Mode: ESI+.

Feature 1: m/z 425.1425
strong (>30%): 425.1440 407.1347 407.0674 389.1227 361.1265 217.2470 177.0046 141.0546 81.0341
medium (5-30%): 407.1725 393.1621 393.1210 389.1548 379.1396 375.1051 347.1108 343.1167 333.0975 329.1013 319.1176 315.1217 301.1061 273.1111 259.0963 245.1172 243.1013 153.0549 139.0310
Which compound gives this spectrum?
Ion formula probably C20H25O10+. A better scan would help confirm this. Elutes at 272 s.
Assigned peaks: 81.0341 C5H5O+ | 141.0546 C7H9O3+ | 153.0549 C8H9O3+ | 243.1013 C15H15O3+ (C5H10O7 lost) | 245.1172 C15H17O3+ (C5H8O7 lost) | 259.0963 C15H15O4+ (C5H10O6 lost) | 319.1176 C17H19O6+ (C3H6O4 lost) | 333.0975 C17H17O7+ (C3H8O3 lost) | 379.1396 C19H23O8+ (CH2O2 lost) | 389.1227 C20H21O8+ (2 H2O lost) | 407.1347 C20H23O9+ (H2O lost) | 425.1440 precursor

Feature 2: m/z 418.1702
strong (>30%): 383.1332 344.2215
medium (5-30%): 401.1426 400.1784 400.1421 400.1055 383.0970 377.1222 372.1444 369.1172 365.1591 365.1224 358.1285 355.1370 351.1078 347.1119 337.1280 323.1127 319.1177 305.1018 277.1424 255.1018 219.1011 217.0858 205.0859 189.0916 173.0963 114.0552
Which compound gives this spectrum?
Ion formula probably C18H28NO10+. Elutes at 273 s.

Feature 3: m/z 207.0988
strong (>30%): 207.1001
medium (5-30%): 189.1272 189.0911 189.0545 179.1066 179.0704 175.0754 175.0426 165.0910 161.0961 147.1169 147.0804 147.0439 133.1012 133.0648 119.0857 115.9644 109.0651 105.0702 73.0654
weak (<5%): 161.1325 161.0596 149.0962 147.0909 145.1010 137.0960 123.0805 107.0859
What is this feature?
Likely formula C10H16O3 ([M+Na]+, ion C10H16NaO3+). Elutes at 273 s.
Assigned peaks: 73.0654 C4H9O+ (C6H7NaO2 lost) | 105.0702 C8H9+ (C2H7NaO3 lost) | 107.0859 C8H11+ (C2H5NaO3 lost) | 109.0651 C7H9O+ (C3H7NaO2 lost) | 119.0857 C9H11+ (CH5NaO3 lost) | 123.0805 C8H11O+ (C2H5NaO2 lost) | 133.0648 C9H9O+ (CH7NaO2 lost) | 133.1012 C10H13+ (H3NaO3 lost) | 137.0960 C9H13O+ (CH3NaO2 lost) | 147.0804 C10H11O+ (H5NaO2 lost) | 149.0962 C10H13O+ (H3NaO2 lost) | 165.0910 C10H13O2+ (H3NaO lost) | 207.1001 precursor

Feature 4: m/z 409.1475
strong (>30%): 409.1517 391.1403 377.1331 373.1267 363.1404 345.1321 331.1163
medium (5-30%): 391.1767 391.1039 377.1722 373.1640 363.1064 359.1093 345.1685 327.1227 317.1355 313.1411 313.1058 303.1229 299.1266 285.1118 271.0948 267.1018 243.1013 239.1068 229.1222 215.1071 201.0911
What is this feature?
Ion formula probably C20H25O9+. A better scan would help confirm this. Elutes at 274 s.

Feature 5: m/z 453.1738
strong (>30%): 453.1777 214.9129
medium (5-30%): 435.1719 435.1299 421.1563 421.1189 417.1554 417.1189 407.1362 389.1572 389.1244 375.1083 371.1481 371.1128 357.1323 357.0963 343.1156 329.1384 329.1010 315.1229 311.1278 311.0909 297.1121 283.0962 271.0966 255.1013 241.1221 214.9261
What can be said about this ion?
Ion formula probably C22H29O10+. A better scan would help confirm this. Elutes at 276 s.

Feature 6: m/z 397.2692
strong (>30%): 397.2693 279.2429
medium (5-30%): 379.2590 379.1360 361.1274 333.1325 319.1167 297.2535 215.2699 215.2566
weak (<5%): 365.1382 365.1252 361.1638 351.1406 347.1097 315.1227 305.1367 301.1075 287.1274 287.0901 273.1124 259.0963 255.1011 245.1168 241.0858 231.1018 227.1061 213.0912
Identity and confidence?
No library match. Candidate ion formulas, none certain: C21H37N2O5+, score 0.81. Top candidate: [M+H]+ of C21H36N2O5. Under C21H37N2O5+: assigned ions: 379.2590 C21H35N2O4+, 297.2535 C17H33N2O2+, 279.2429 C17H31N2O+, 213.0912 C14H13O2+. Mass differences fit H2O to 379.2590. Elutes at 276 s.

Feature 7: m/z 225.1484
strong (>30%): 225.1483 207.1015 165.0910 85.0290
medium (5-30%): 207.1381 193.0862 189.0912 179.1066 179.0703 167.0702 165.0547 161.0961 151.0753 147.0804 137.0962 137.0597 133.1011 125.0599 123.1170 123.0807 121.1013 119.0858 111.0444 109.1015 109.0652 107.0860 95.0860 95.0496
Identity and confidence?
Likely formula C13H20O3 ([M+H]+, ion C13H21O3+). Elutes at 279 s.
Assigned peaks: 85.0290 C4H5O2+ (C9H16O lost) | 95.0496 C6H7O+ (C7H14O2 lost) | 95.0860 C7H11+ (C6H10O3 lost) | 107.0860 C8H11+ (C5H10O3 lost) | 109.0652 C7H9O+ (C6H12O2 lost) | 109.1015 C8H13+ (C5H8O3 lost) | 111.0444 C6H7O2+ (C7H14O lost) | 119.0858 C9H11+ (C4H10O3 lost) | 121.1013 C9H13+ (C4H8O3 lost) | 123.0807 C8H11O+ (C5H10O2 lost) | 123.1170 C9H15+ (C4H6O3 lost) | 125.0599 C7H9O2+ (C6H12O lost) | 133.1011 C10H13+ (C3H8O3 lost) | 137.0597 C8H9O2+ (C5H12O lost) | 137.0962 C9H13O+ (C4H8O2 lost) | 147.0804 C10H11O+ (C3H10O2 lost) | 151.0753 C9H11O2+ (C4H10O lost) | 161.0961 C11H13O+ (C2H8O2 lost) | 165.0910 C10H13O2+ (C3H8O lost) | 167.0702 C9H11O3+ (C4H10 lost) | 179.1066 C11H15O2+ (C2H6O lost) | 207.1381 C13H19O2+ (H2O lost) | 225.1483 precursor

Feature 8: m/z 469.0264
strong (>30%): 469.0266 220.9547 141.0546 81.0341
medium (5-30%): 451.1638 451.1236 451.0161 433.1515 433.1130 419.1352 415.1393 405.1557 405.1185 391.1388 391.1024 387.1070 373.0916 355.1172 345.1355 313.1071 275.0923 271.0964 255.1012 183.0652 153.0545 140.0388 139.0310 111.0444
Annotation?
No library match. No confident formula. Mass differences fit H2O to 451.0161. By mass alone: 153.0545 C8H9O3+, 141.0546 C7H9O3+, 111.0444 C6H7O2+, 81.0341 C5H5O+. Elutes at 281 s.

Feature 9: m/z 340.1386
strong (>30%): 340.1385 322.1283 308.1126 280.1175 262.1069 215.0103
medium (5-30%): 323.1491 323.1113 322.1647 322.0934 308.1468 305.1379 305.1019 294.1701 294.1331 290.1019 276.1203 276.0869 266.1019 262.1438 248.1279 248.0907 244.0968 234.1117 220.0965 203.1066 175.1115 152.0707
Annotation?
Ion formula C16H22NO7+; adduct and structure open. Elutes at 283 s.
Assigned peaks: 152.0707 C8H10NO2+ (C8H12O5 lost) | 175.1115 C12H15O+ (C4H7NO6 lost) | 203.1066 C13H15O2+ (C3H7NO5 lost) | 220.0965 C12H14NO3+ (C4H8O4 lost) | 244.0968 C14H14NO3+ (C2H8O4 lost) | 248.1279 C14H18NO3+ (C2H4O4 lost) | 262.1069 C14H16NO4+ (C2H6O3 lost) | 262.1438 C15H20NO3+ (CH2O4 lost) | 266.1019 C13H16NO5+ (C3H6O2 lost) | 276.0869 C14H14NO5+ (C2H8O2 lost) | 280.1175 C14H18NO5+ (C2H4O2 lost) | 290.1019 C15H16NO5+ (CH6O2 lost) | 305.1019 C16H17O6+ (H2O + NH3 lost) | 308.1126 C15H18NO6+ (CH4O lost) | 322.1283 C16H20NO6+ (H2O lost) | 340.1385 precursor

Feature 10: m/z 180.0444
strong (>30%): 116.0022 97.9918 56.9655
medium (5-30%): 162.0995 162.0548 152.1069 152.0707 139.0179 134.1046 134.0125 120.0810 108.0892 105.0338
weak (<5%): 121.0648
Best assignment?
Likely calcium adduct ion: CaC6H10N3O+. Elutes at 284 s.

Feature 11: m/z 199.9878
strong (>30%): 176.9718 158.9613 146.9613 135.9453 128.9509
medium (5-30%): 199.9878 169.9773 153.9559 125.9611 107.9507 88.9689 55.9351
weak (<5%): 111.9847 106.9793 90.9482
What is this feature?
Likely inorganic or metal-containing ion. Elutes at 286 s.

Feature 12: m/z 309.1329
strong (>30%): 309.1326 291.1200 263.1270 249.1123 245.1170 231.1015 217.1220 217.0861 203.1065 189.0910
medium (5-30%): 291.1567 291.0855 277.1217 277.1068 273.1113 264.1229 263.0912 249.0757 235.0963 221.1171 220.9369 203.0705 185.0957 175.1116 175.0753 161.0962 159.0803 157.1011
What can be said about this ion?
Likely formula C16H20O6 ([M+H]+, ion C16H21O6+). Elutes at 287 s.
Assigned peaks: 157.1011 C12H13+ (C4H8O6 lost) | 159.0803 C11H11O+ (C5H10O5 lost) | 161.0962 C11H13O+ (C5H8O5 lost) | 175.0753 C11H11O2+ (C5H10O4 lost) | 175.1116 C12H15O+ (C4H6O5 lost) | 185.0957 C13H13O+ (C3H8O5 lost) | 189.0910 C12H13O2+ (C4H8O4 lost) | 203.0705 C12H11O3+ (C4H10O3 lost) | 203.1065 C13H15O2+ (C3H6O4 lost) | 217.0861 C13H13O3+ (C3H8O3 lost) | 217.1220 C14H17O2+ (C2H4O4 lost) | 221.1171 C13H17O3+ (C3H4O3 lost) | 231.1015 C14H15O3+ (C2H6O3 lost) | 235.0963 C13H15O4+ (C3H6O2 lost) | 245.1170 C15H17O3+ (CH2O2 + H2O lost) | 249.0757 C13H13O5+ (C3H8O lost) | 249.1123 C14H17O4+ (C2H4O2 lost) | 263.0912 C14H15O5+ (C2H6O lost) | 277.1068 C15H17O5+ (CH4O lost) | 309.1326 precursor

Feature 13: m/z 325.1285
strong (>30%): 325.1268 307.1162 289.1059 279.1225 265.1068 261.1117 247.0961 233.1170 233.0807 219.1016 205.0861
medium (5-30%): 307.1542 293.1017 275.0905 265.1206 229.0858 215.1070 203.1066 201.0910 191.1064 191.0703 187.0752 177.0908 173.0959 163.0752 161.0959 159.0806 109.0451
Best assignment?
Likely formula C16H20O7 ([M+H]+, ion C16H21O7+). Elutes at 289 s.
Assigned peaks: 159.0806 C11H11O+ (C5H10O6 lost) | 161.0959 C11H13O+ (C5H8O6 lost) | 163.0752 C10H11O2+ (C6H10O5 lost) | 173.0959 C12H13O+ (C4H8O6 lost) | 177.0908 C11H13O2+ (C5H8O5 lost) | 187.0752 C12H11O2+ (C4H10O5 lost) | 191.0703 C11H11O3+ (C5H10O4 lost) | 191.1064 C12H15O2+ (C4H6O5 lost) | 201.0910 C13H13O2+ (C3H8O5 lost) | 203.1066 C13H15O2+ (C3H6O5 lost) | 205.0861 C12H13O3+ (C4H8O4 lost) | 215.1070 C14H15O2+ (C2H6O5 lost) | 219.1016 C13H15O3+ (C3H6O4 lost) | 229.0858 C14H13O3+ (C2H8O4 lost) | 233.0807 C13H13O4+ (C3H8O3 lost) | 233.1170 C14H17O3+ (C2H4O4 lost) | 247.0961 C14H15O4+ (C2H6O3 lost) | 261.1117 C15H17O4+ (CH2O2 + H2O lost) | 265.1068 C14H17O5+ (C2H4O2 lost) | 279.1225 C15H19O5+ (CH2O2 lost) | 293.1017 C15H17O6+ (CH4O lost) | 325.1268 precursor

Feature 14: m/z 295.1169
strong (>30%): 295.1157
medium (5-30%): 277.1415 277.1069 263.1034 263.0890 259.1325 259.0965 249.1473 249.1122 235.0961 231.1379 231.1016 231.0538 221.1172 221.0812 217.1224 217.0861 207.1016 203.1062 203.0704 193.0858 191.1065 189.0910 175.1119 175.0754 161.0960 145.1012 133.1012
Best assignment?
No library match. No confident formula. Mass differences fit H2O to 277.1069, CH2O2 to 249.1122, C2H4O2 to 235.0961, CH2O2 + H2O to 231.1016. By mass alone: 161.0960 C11H13O+, 145.1012 C11H13+, 133.1012 C10H13+. Elutes at 291 s.

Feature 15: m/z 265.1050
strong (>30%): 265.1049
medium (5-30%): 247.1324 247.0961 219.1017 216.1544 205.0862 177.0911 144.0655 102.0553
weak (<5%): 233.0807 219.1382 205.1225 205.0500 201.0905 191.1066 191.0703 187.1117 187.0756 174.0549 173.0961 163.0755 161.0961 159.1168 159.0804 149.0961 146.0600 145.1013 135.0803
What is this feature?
Ion formula probably C12H18NaO5+. This ion alone may not settle the call. Elutes at 293 s.

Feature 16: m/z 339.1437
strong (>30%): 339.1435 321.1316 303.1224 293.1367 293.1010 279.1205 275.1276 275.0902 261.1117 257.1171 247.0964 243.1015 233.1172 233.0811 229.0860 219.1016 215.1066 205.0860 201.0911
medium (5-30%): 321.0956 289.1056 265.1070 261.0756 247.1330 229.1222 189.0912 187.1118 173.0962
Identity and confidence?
Likely formula C17H22O7 ([M+H]+, ion C17H23O7+). Elutes at 293 s.
Assigned peaks: 173.0962 C12H13O+ (C5H10O6 lost) | 187.1118 C13H15O+ (C4H8O6 lost) | 189.0912 C12H13O2+ (C5H10O5 lost) | 201.0911 C13H13O2+ (C4H10O5 lost) | 205.0860 C12H13O3+ (C5H10O4 lost) | 215.1066 C14H15O2+ (C3H8O5 lost) | 219.1016 C13H15O3+ (C4H8O4 lost) | 229.0860 C14H13O3+ (C3H10O4 lost) | 229.1222 C15H17O2+ (C2H6O5 lost) | 233.0811 C13H13O4+ (C4H10O3 lost) | 233.1172 C14H17O3+ (C3H6O4 lost) | 243.1015 C15H15O3+ (C2H8O4 lost) | 247.0964 C14H15O4+ (C3H8O3 lost) | 247.1330 C15H19O3+ (C2H4O4 lost) | 257.1171 C16H17O3+ (CH6O4 lost) | 261.0756 C14H13O5+ (C3H10O2 lost) | 261.1117 C15H17O4+ (C2H6O3 lost) | 265.1070 C14H17O5+ (C3H6O2 lost) | 275.1276 C16H19O4+ (CH2O2 + H2O lost) | 303.1224 C17H19O5+ (2 H2O lost) | 339.1435 precursor

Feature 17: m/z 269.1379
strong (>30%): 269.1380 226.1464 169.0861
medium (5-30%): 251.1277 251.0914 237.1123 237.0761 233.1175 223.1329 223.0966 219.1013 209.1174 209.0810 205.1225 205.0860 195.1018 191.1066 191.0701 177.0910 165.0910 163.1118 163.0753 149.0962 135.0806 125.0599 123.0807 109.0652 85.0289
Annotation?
Likely formula C14H20O5 ([M+H]+, ion C14H21O5+). Elutes at 294 s.
Assigned peaks: 85.0289 C4H5O2+ (C10H16O3 lost) | 109.0652 C7H9O+ (C7H12O4 lost) | 123.0807 C8H11O+ (C6H10O4 lost) | 125.0599 C7H9O2+ (C7H12O3 lost) | 135.0806 C9H11O+ (C5H10O4 lost) | 149.0962 C10H13O+ (C4H8O4 lost) | 163.0753 C10H11O2+ (C4H10O3 lost) | 163.1118 C11H15O+ (C3H6O4 lost) | 165.0910 C10H13O2+ (C4H8O3 lost) | 169.0861 C9H13O3+ (C5H8O2 lost) | 177.0910 C11H13O2+ (C3H8O3 lost) | 191.0701 C11H11O3+ (C3H10O2 lost) | 191.1066 C12H15O2+ (C2H6O3 lost) | 195.1018 C11H15O3+ (C3H6O2 lost) | 205.0860 C12H13O3+ (C2H8O2 lost) | 205.1225 C13H17O2+ (CH2O2 + H2O lost) | 209.0810 C11H13O4+ (C3H8O lost) | 209.1174 C12H17O3+ (C2H4O2 lost) | 219.1013 C13H15O3+ (CH6O2 lost) | 223.0966 C12H15O4+ (C2H6O lost) | 223.1329 C13H19O3+ (CH2O2 lost) | 233.1175 C14H17O3+ (2 H2O lost) | 237.1123 C13H17O4+ (CH4O lost) | 251.1277 C14H19O4+ (H2O lost) | 269.1380 precursor

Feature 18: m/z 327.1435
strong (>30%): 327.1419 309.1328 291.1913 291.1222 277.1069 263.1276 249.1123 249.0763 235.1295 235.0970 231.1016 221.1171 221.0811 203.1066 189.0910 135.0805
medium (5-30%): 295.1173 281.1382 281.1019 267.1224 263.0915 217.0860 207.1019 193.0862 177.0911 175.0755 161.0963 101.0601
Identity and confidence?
Ion formula probably C16H23O7+. Elutes at 296 s.
Assigned peaks: 101.0601 C5H9O2+ | 135.0805 C9H11O+ (C7H12O6 lost) | 161.0963 C11H13O+ (C5H10O6 lost) | 175.0755 C11H11O2+ (C5H12O5 lost) | 177.0911 C11H13O2+ (C5H10O5 lost) | 189.0910 C12H13O2+ (C4H10O5 lost) | 193.0862 C11H13O3+ (C5H10O4 lost) | 203.1066 C13H15O2+ (C3H8O5 lost) | 207.1019 C12H15O3+ (C4H8O4 lost) | 217.0860 C13H13O3+ (C3H10O4 lost) | 221.0811 C12H13O4+ (C4H10O3 lost) | 221.1171 C13H17O3+ (C3H6O4 lost) | 231.1016 C14H15O3+ (C2H8O4 lost) | 235.0970 C13H15O4+ (C3H8O3 lost) | 249.0763 C13H13O5+ (C3H10O2 lost) | 249.1123 C14H17O4+ (C2H6O3 lost) | 263.0915 C14H15O5+ (C2H8O2 lost) | 263.1276 C15H19O4+ (CH2O2 + H2O lost) | 267.1224 C14H19O5+ (C2H4O2 lost) | 277.1069 C15H17O5+ (CH6O2 lost) | 281.1019 C14H17O6+ (C2H6O lost) | 281.1382 C15H21O5+ (CH2O2 lost) | 295.1173 C15H19O6+ (CH4O lost) | 327.1419 precursor

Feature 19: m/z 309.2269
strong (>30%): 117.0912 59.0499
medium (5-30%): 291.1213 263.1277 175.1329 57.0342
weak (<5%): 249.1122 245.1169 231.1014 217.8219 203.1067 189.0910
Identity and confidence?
Likely formula C15H32O6 ([M+H]+, ion C15H33O6+). Class: Organooxygen compounds. A better scan would help confirm this. Elutes at 301 s.
Chance of each structure for C15H32O6 [M+H]+: PPG (5), CC(O)COC(C)COC(C)COC(C)COC(C)CO: 0.30 | CC(O)COCC(C)OC(C)COCC(C)OC(C)CO: 0.04 | CC(O)COC(C)COCC(C)OCC(C)OCC(C)O: 0.03 | not listed: 0.63
Assigned peaks: 57.0342 C3H5O+ | 59.0499 C3H7O+ | 117.0912 C6H13O2+ (C9H20O4 lost) | 175.1329 C9H19O3+ (C6H14O3 lost)

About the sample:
Source given for the study: environmental samples
Preparation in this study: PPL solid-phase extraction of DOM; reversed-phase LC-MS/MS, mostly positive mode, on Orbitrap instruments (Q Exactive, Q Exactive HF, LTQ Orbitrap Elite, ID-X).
Method: laboratory 8
Material: algae extract 5% in marine DOM
Extract: PPL solid-phase extraction
Study: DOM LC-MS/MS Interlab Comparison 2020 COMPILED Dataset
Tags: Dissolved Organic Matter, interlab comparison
